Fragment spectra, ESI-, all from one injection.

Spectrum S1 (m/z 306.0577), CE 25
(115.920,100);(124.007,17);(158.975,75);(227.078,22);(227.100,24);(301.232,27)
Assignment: Reads as inorganic or metal-containing ion. Confidence 0.80. tR 1.0 min.

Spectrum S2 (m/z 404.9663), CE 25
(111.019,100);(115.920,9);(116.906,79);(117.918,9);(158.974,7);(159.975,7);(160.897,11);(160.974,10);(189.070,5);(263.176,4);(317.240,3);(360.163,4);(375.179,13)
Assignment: Reads as inorganic or metal-containing ion. Confidence 0.80. tR 1.0 min.

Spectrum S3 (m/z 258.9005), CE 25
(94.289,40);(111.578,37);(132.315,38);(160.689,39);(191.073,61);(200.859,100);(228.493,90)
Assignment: Reads as inorganic or metal-containing ion. This scan alone may not settle the call. Confidence 0.78. tR 1.0 min.

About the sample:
Organism: Mus musculus
Acquired on: Thermo Q Exactive Plus Orbitrap
Preparation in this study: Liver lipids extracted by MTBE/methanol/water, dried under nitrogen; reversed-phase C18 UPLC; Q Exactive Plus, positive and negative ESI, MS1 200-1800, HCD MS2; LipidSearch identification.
Sample metadata: genotype: wild type; material: liver; treatment: 24 h fasting, no NAC; method: negative mode, reversed phase C18
Study: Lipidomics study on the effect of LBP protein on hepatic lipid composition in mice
